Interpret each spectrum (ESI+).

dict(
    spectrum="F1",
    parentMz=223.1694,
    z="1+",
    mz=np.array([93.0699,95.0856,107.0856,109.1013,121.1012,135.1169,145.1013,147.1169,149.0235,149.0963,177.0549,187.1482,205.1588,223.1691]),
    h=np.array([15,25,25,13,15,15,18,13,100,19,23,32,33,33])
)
Ion formula C14H23O2+; adduct and structure open. Elutes at 9.3 min.
Peak assignments: 93.0699 = C7H9+ loss of C7H14O2 | 95.0856 = C7H11+ loss of C7H12O2 | 107.0856 = C8H11+ loss of C6H12O2 | 109.1013 = C8H13+ loss of C6H10O2 | 121.1012 = C9H13+ loss of C5H10O2 | 135.1169 = C10H15+ loss of C4H8O2 | 145.1013 = C11H13+ loss of C3H10O2 | 147.1169 = C11H15+ loss of C3H8O2 | 149.0963 = C10H13O+ loss of C4H10O | 187.1482 = C14H19+ loss of 2 H2O | 205.1588 = C14H21O+ loss of H2O | 223.1691 = C14H23O2+ precursor

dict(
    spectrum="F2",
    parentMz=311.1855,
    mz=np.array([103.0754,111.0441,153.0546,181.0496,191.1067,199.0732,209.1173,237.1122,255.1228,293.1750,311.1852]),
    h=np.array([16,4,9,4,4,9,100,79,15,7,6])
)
Ion formula probably C17H27O5+. Elutes at 9.4 min.
Peak assignments: 103.0754 = C5H11O2+ | 111.0441 = C6H7O2+ | 153.0546 = C8H9O3+ loss of C9H18O2 | 181.0496 = C9H9O4+ loss of C8H18O | 191.1067 = C12H15O2+ loss of C5H12O3 | 209.1173 = C12H17O3+ loss of C5H10O2 | 237.1122 = C13H17O4+ loss of C4H10O | 255.1228 = C13H19O5+ loss of C4H8 | 293.1750 = C17H25O4+ loss of H2O | 311.1852 = C17H27O5+ precursor

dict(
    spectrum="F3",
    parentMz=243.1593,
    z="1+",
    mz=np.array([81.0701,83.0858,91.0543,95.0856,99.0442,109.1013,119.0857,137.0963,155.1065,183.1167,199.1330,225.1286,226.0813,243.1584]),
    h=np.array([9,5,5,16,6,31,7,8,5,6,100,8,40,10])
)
Ion formula probably C13H23O4+. Elutes at 9.4 min.
Peak assignments: 81.0701 = C6H9+ loss of C7H14O4 | 83.0858 = C6H11+ loss of C7H12O4 | 91.0543 = C7H7+ loss of C6H16O4 | 95.0856 = C7H11+ loss of C6H12O4 | 99.0442 = C5H7O2+ loss of C8H16O2 | 109.1013 = C8H13+ loss of C5H10O4 | 119.0857 = C9H11+ loss of C4H12O4 | 137.0963 = C9H13O+ loss of C4H10O3 | 155.1065 = C9H15O2+ loss of C4H8O2 | 199.1330 = C11H19O3+ loss of C2H4O | 243.1584 = C13H23O4+ precursor

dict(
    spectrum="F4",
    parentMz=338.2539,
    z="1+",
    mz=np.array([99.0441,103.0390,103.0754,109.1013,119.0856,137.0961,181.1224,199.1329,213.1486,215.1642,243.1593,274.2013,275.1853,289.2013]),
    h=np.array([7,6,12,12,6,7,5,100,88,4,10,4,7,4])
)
C16H36NO6+; most likely C16H32O6 as [M+NH4]+. No structure assigned. Some main peaks are unassigned, so the spectrum may be mixed. Elutes at 9.4 min.

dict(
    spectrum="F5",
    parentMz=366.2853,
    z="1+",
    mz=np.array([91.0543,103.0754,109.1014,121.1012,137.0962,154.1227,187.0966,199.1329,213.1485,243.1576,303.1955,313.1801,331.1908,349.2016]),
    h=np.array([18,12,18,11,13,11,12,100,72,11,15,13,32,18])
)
Ion formula probably C18H40NO6+. Another ion of the same compound would help confirm this. Elutes at 9.4 min.
Peak assignments: 91.0543 = C7H7+ | 103.0754 = C5H11O2+ | 109.1014 = C8H13+ | 121.1012 = C9H13+ | 137.0962 = C9H13O+ | 154.1227 = C9H16NO+ | 187.0966 = C9H15O4+ loss of C9H25NO2 | 199.1329 = C11H19O3+ loss of C7H21NO3

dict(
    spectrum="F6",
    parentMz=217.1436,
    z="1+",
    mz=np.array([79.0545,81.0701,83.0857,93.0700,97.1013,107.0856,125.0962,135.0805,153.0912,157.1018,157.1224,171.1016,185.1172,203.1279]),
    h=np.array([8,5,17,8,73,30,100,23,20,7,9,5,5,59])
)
[M+H]+ of C11H20O4, probably Dimethyl azelate, COC(=O)CCCCCCCC(=O)OC. Class: Fatty Acyls. Elutes at 9.4 min.
Peak assignments: 79.0545 = C6H7+ loss of C5H14O4 | 81.0701 = C6H9+ loss of C5H12O4 | 83.0857 = C6H11+ loss of C5H10O4 | 93.0700 = C7H9+ loss of C4H12O4 | 97.1013 = C7H13+ loss of C4H8O4 | 107.0856 = C8H11+ loss of C3H10O4 | 125.0962 = C8H13O+ loss of C3H8O3 | 135.0805 = C9H11O+ loss of C2H10O3 | 153.0912 = C9H13O2+ loss of C2H8O2 | 157.1224 = C9H17O2+ (piece *CCCCCCCC(=O)OC) | 171.1016 = C9H15O3+ loss of C2H6O | 185.1172 = C10H17O3+ loss of CH4O | 203.1279 = C10H19O4+ loss of CH2
Structure candidates for C11H20O4 [M+H]+, most likely first: Dimethyl azelate, COC(=O)CCCCCCCC(=O)OC 0.71 | 10-Methoxy-10-oxodecanoic acid, COC(=O)CCCCCCCCC(=O)O 0.04 | none of these 0.25

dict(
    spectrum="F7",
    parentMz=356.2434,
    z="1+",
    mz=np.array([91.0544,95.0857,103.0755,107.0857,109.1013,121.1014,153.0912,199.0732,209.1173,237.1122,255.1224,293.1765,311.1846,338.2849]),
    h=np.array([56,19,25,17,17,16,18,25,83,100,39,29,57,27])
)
C19H34NO5+; most likely C19H30O5 as [M+NH4]+. No structure assigned. Elutes at 9.4 min.
Peak assignments: 91.0544 = C7H7+ | 95.0857 = C7H11+ | 103.0755 = C5H11O2+ | 107.0857 = C8H11+ | 109.1013 = C8H13+ | 121.1014 = C9H13+ | 153.0912 = C9H13O2+ | 209.1173 = C12H17O3+ loss of C7H17NO2 | 255.1224 = C13H19O5+ loss of C6H15N | 311.1846 = C17H27O5+ loss of C2H7N

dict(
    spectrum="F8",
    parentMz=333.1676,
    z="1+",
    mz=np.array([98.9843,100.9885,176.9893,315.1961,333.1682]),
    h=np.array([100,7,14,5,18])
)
Ion formula probably C17H26NaO5+. This scan alone may not settle the call. Elutes at 9.4 min.

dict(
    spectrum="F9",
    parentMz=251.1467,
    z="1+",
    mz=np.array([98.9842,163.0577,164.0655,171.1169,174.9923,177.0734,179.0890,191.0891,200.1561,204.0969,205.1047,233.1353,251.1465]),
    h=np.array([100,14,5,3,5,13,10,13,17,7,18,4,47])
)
Ion formula probably C15H23OS+. This scan alone may not settle the call. Elutes at 9.4 min.

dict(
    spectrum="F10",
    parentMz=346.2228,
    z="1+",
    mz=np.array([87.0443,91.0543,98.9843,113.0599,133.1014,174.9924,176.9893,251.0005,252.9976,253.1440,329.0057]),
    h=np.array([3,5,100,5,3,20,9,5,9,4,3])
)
Ion formula C17H32NO6+; adduct and structure open. This scan alone may not settle the call. Some main peaks are unassigned, so the spectrum may be mixed. Elutes at 9.4 min.

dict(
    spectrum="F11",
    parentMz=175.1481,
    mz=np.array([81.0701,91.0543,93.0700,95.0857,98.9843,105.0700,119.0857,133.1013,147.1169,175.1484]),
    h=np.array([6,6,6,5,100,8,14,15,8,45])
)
Ion formula C13H19+; adduct and structure open. May be an in-source fragment. Some main peaks are unassigned, so the spectrum may be mixed. Elutes at 9.4 min.

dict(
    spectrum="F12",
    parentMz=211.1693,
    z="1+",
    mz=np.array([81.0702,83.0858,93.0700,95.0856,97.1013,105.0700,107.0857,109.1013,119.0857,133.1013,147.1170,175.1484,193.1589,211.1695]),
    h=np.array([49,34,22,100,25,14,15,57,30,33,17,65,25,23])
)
Probably FA 13:1;O, C13H24O3, as [M+H-H2O]+. Elutes at 9.4 min.
Peak assignments: 81.0702 = C6H9+ loss of C7H14O2 | 83.0858 = C6H11+ loss of C7H12O2 | 93.0700 = C7H9+ loss of C6H14O2 | 95.0856 = C7H11+ loss of C6H12O2 | 97.1013 = C7H13+ loss of C6H10O2 | 105.0700 = C8H9+ loss of C5H14O2 | 107.0857 = C8H11+ loss of C5H12O2 | 109.1013 = C8H13+ loss of C5H10O2 | 133.1013 = C10H13+ loss of C3H10O2 | 147.1170 = C11H15+ loss of C2H8O2 | 175.1484 = C13H19+ loss of 2 H2O | 193.1589 = C13H21O+ loss of H2O | 211.1695 = C13H23O2+ precursor

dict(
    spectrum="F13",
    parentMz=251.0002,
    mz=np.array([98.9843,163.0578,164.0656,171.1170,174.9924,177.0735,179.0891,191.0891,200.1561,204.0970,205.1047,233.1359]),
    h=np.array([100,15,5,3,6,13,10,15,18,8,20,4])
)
Tentatively Bis-(1-chloro-2-propyl) phosphate, CC(CCl)OP(=O)(O)OC(C)CCl (C6H13Cl2O4P, [M+H]+). Class: Organic phosphoric acids and derivatives. Elutes at 9.4 min.
Structure candidates for C6H13Cl2O4P [M+H]+, most likely first: Bis-(1-chloro-2-propyl) phosphate, CC(CCl)OP(=O)(O)OC(C)CCl 0.50 | bis(2-chloropropyl) hydrogen phosphate, CC(Cl)COP(=O)(O)OCC(C)Cl 0.04 | none of these 0.46

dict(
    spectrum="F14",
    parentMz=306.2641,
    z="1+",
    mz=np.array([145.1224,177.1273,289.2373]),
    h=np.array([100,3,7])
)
Ion formula probably C16H36NO4+. Elutes at 9.5 min.
Peak assignments: 145.1224 = C8H17O2+ loss of C8H19NO2 | 289.2373 = C16H33O4+ loss of NH3

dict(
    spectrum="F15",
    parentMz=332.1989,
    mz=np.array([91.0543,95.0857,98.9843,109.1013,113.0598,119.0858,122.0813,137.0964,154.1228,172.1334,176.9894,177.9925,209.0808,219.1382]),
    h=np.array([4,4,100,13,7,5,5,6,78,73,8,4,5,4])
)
Low-mass fragments fit 172.1334 C9H18NO2+, 154.1228 C9H16NO+, 137.0964 C9H13O+, 122.0813 C4H12NO3+, 113.0598 C6H9O2+, 109.1013 C8H13+. Ranked ion formulas (unconfirmed): C16H31NO4P+ (score 0.40, explains 94%). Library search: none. Elutes at 9.5 min.

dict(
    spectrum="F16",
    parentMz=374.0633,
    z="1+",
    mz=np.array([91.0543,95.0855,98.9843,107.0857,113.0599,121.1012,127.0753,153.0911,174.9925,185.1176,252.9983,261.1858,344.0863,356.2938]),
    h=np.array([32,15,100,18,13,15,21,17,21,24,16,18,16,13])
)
Ranked ion formulas (unconfirmed): C14H17NO9P+ (score 0.64, explains 81%). If right, neutral C14H16NO9P, [M+H]+. Assuming C14H17NO9P+: main product ions: 153.0911 C9H13O2+, 127.0753 C7H11O2+, 121.1012 C9H13+, 113.0599 C6H9O2+, 107.0857 C8H11+, 98.9843 H4O4P+, 95.0855 C7H11+, 91.0543 C7H7+. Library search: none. Elutes at 9.5 min.

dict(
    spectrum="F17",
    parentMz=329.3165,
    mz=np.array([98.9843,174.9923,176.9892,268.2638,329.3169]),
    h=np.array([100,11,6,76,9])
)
C19H41N2O2+; most likely C19H40N2O2 as [M+H]+. No structure assigned. Some main peaks are unassigned, so the spectrum may be mixed. Elutes at 9.5 min.

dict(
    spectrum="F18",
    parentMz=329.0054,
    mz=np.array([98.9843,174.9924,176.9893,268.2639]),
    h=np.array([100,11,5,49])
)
Ion formula probably C9H19Cl3O4P+. The selected precursor is its M+2 isotope peak. Elutes at 9.5 min.

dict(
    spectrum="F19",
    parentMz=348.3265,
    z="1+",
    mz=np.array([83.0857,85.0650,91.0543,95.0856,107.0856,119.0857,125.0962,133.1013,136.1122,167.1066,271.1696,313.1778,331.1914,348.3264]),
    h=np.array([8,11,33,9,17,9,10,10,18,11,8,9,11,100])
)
C23H42NO+; most likely C23H42NO as [M]+. No structure assigned. Class: Benzene and substituted derivatives. Elutes at 9.6 min.
Peak assignments: 83.0857 = C6H11+ | 85.0650 = C5H9O+ | 91.0543 = C7H7+ | 95.0856 = C7H11+ | 107.0856 = C8H11+ | 119.0857 = C9H11+ | 125.0962 = C8H13O+ | 133.1013 = C10H13+ | 136.1122 = C9H14N+ | 348.3264 = C23H42NO+ precursor

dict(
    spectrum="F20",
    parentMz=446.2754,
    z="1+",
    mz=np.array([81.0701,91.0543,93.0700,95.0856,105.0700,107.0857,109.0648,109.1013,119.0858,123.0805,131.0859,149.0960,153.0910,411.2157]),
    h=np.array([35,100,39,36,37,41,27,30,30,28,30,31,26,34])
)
C22H40NO8+; most likely C22H36O8 as [M+NH4]+. No structure assigned. Elutes at 9.6 min.
Peak assignments: 81.0701 = C6H9+ | 91.0543 = C7H7+ | 93.0700 = C7H9+ | 95.0856 = C7H11+ | 105.0700 = C8H9+ | 107.0857 = C8H11+ | 109.0648 = C7H9O+ | 109.1013 = C8H13+ | 119.0858 = C9H11+ | 123.0805 = C8H11O+ | 131.0859 = C10H11+ | 149.0960 = C10H13O+ | 153.0910 = C9H13O2+

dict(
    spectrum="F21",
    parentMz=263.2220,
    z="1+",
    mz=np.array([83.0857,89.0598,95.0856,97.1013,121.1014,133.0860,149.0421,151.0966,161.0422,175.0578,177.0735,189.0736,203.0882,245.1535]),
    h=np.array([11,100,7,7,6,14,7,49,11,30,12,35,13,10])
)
[M+H]+ of C14H30O4; a weak lead is 2-[2-(2-octoxyethoxy)ethoxy]ethanol, CCCCCCCCOCCOCCOCCO or something close to it. Class: Organooxygen compounds. Elutes at 9.6 min.
Peak assignments: 83.0857 = C6H11+ loss of C8H20O4 | 95.0856 = C7H11+ loss of C7H20O4 | 97.1013 = C7H13+ loss of C7H18O4 | 121.1014 = C9H13+ loss of C5H18O4 | 151.0966 = C6H15O4+ loss of C8H16
Structure candidates for C14H30O4 [M+H]+, most likely first: 2-[2-(2-octoxyethoxy)ethoxy]ethanol, CCCCCCCCOCCOCCOCCO 0.14 | none of these 0.86

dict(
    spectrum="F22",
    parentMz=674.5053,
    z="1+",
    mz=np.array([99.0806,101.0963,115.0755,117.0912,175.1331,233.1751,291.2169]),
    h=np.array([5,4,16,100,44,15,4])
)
[M+NH4]+ of C33H68O12, probably PPG (11), CC(O)COC(C)COC(C)COC(C)COC(C)COC(C)COC(C)COC(C)COC(C)COC(C)COC(C)CO. Class: Organooxygen compounds. Elutes at 9.6 min.
Peak assignments: 99.0806 = C6H11O+ | 101.0963 = C6H13O+ | 115.0755 = C6H11O2+ | 117.0912 = C6H13O2+ | 175.1331 = C9H19O3+ | 233.1751 = C12H25O4+
Structure candidates for C33H68O12 [M+NH4]+, most likely first: PPG (11), CC(O)COC(C)COC(C)COC(C)COC(C)COC(C)COC(C)COC(C)COC(C)COC(C)COC(C)CO 0.71 | none of these 0.29

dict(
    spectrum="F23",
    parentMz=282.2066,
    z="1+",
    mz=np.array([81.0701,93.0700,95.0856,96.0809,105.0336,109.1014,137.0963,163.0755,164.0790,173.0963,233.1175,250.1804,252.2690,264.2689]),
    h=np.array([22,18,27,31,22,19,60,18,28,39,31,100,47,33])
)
Ion formula probably C16H28NO3+. Elutes at 9.7 min.
Peak assignments: 81.0701 = C6H9+ | 93.0700 = C7H9+ loss of C9H19NO3 | 95.0856 = C7H11+ loss of C9H17NO3 | 96.0809 = C6H10N+ loss of C10H18O3 | 105.0336 = C7H5O+ loss of C9H23NO2 | 109.1014 = C8H13+ loss of C8H15NO3 | 137.0963 = C9H13O+ loss of C7H15NO2 | 250.1804 = C15H24NO2+ loss of CH4O

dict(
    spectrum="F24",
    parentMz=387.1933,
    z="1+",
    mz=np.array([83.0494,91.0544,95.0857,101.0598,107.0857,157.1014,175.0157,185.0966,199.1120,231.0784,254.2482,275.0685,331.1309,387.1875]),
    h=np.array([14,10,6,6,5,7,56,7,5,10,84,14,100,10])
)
C21H27N2O5+; most likely C21H26N2O5 as [M+H]+. No structure assigned. Some main peaks are unassigned, so the spectrum may be mixed. Elutes at 9.7 min.

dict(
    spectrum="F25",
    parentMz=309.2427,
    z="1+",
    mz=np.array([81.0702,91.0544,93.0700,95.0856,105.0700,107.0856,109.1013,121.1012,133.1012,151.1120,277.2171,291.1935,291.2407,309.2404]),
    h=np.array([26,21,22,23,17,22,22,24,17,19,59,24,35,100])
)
Losses from the precursor: CH4O to 277.2171. Low-mass fragments fit 151.1120 C10H15O+, 133.1012 C10H13+, 121.1012 C9H13+, 109.1013 C8H13+, 107.0856 C8H11+, 105.0700 C8H9+, 95.0856 C7H11+, 93.0700 C7H9+, 91.0544 C7H7+, 81.0702 C6H9+. Commonly read as 91.0544 (benzyl or tropylium), though other structures fit. Formula: undetermined. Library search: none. Elutes at 9.7 min.

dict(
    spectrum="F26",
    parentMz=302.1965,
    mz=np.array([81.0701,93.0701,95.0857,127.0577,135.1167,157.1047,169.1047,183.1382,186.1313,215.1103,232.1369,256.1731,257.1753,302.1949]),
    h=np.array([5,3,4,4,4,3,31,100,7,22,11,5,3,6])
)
Ion formula probably C15H28NO5+. Another ion of the same compound would help confirm this. Elutes at 9.7 min.
Peak assignments: 81.0701 = C6H9+ | 183.1382 = C11H19O2+ loss of C4H9NO3 | 302.1949 = C15H28NO5+ precursor

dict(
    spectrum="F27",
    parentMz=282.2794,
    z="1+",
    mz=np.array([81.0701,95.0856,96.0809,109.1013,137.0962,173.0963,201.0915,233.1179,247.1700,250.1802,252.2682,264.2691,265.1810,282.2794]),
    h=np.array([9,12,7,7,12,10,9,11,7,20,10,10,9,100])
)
Ion formula C18H36NO+; adduct and structure open. Elutes at 9.7 min.
Peak assignments: 81.0701 = C6H9+ | 95.0856 = C7H11+ loss of C11H25NO | 96.0809 = C6H10N+ loss of C12H26O | 109.1013 = C8H13+ loss of C10H23NO | 137.0962 = C9H13O+ loss of C9H23N | 252.2682 = C17H34N+ loss of CH2O | 264.2691 = C18H34N+ loss of H2O | 282.2794 = C18H36NO+ precursor

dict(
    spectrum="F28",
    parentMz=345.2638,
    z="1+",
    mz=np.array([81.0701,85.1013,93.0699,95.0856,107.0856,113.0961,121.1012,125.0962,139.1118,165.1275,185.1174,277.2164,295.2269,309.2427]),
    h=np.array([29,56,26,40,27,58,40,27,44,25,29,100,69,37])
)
Tentatively the lipid FA 18:1;O3 methyl ester (C19H36O5, [M+H]+). Elutes at 9.7 min.
Peak assignments: 81.0701 = C6H9+ | 85.1013 = C6H13+ | 93.0699 = C7H9+ | 95.0856 = C7H11+ | 107.0856 = C8H11+ | 113.0961 = C7H13O+ | 121.1012 = C9H13+ | 125.0962 = C8H13O+ | 139.1118 = C9H15O+ | 165.1275 = C11H17O+ loss of C8H20O4 | 185.1174 = C10H17O3+ loss of C9H20O2 | 277.2164 = C18H29O2+ loss of CH8O3 | 295.2269 = C18H31O3+ loss of CH6O2 | 309.2427 = C19H33O3+ loss of 2 H2O

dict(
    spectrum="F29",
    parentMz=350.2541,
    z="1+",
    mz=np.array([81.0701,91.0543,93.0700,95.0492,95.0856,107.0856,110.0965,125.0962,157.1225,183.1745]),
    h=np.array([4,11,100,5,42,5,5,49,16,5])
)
Ion formula probably C17H36NO6+. Another ion of the same compound would help confirm this. Elutes at 9.7 min.
Peak assignments: 91.0543 = C7H7+ | 93.0700 = C7H9+ | 95.0492 = C6H7O+ | 95.0856 = C7H11+ | 107.0856 = C8H11+ | 110.0965 = C7H12N+ | 125.0962 = C8H13O+ | 157.1225 = C9H17O2+ loss of C8H19NO4 | 183.1745 = C12H23O+ loss of C5H13NO5

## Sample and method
Source given for the study: environmental samples
MS platform: Q Exactive
Preparation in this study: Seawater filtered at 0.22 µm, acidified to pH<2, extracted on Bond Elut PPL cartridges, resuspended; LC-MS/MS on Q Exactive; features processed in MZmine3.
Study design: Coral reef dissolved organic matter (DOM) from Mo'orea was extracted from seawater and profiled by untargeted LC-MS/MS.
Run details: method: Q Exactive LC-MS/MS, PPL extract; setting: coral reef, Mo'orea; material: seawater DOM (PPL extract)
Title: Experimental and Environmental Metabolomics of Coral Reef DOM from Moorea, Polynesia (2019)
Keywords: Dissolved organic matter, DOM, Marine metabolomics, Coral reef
